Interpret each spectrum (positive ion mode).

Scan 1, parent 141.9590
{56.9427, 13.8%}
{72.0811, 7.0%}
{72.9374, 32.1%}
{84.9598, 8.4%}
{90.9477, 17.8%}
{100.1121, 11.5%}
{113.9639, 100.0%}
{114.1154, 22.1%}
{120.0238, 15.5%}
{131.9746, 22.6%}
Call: Reads as inorganic or metal-containing ion. Estimated probability 0.80. Retention time: 2.3 min.

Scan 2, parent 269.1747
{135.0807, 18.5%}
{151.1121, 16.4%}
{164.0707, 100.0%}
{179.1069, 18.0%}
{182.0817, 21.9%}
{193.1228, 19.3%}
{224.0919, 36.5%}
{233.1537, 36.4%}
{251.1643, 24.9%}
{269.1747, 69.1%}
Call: Main product ions: 251.1643 C15H23O3+, 233.1537 C15H21O2+. Likely formula C15H24O4 ([M+H]+, ion C15H25O4+). Estimated probability 0.84. Retention time: 2.3 min.
Candidates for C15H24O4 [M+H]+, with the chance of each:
- Deoxydihydro-artemisinin, CC1CCC2C(C)C(O)OC3OC4(C)CCC1C32O4 (10%)
- CC1CCC2C(C)COC3OC4(C)CCC1C32OO4 (3%)
- not listed (87%)

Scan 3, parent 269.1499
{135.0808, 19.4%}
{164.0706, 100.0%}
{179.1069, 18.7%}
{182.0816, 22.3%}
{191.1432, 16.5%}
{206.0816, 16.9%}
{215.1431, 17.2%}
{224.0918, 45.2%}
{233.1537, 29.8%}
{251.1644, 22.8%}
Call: Fragments: 224.0918 C11H14NO4+, 164.0706 C9H10NO2+. Likely formula C13H17NO4 ([M+NH4]+, ion C13H21N2O4+). Estimated probability 0.88. Retention time: 2.3 min.

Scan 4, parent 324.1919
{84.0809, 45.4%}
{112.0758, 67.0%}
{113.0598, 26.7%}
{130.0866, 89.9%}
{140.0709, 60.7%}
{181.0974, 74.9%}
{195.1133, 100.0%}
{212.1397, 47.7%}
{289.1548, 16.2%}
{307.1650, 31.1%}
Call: Likely formula C16H25N3O4 ([M+H]+, ion C16H26N3O4+). This scan alone may not settle the call. Estimated probability 0.77. Retention time: 2.3 min.

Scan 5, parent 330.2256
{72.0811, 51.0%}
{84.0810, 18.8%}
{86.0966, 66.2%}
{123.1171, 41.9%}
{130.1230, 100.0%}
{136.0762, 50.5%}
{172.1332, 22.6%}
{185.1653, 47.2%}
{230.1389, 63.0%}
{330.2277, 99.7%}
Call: By mass alone: 130.1230 C7H16NO+, 123.1171 C9H15+, 86.0966 C5H12N+, 84.0810 C5H10N+, 72.0811 C4H10N+. Possible markers: 86.0966 (leucine or isoleucine immonium), 84.0810 (lysine or pipecolate immonium). Retention time: 2.4 min.

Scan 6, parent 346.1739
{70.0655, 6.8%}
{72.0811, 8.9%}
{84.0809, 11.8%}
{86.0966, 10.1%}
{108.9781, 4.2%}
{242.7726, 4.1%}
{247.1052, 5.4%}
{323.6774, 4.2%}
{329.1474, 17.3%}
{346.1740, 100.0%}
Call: Likely formula C16H25N3O4 ([M+Na]+, ion C16H25N3NaO4+). Another ion of the same compound would help confirm this. Estimated probability 0.78. Retention time: 2.4 min.

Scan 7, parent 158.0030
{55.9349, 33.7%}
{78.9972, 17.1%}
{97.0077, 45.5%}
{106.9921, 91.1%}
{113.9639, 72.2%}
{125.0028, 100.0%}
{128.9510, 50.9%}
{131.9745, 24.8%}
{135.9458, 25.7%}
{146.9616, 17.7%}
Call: Likely iron adduct ion: FeC5H10O2+. This scan alone may not settle the call. Estimated probability 0.95. Retention time: 2.4 min.

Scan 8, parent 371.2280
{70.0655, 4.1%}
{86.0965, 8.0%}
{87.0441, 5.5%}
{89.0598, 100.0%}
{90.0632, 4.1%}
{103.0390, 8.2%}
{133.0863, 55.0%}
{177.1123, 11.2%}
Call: [M+H]+ of C16H34O9, probably Octaethylene glycol, OCCOCCOCCOCCOCCOCCOCCOCCO. Estimated probability 0.89. Retention time: 2.4 min.
Candidates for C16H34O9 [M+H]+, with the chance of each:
- Octaethylene glycol, OCCOCCOCCOCCOCCOCCOCCOCCO (89%)
- not listed (11%)

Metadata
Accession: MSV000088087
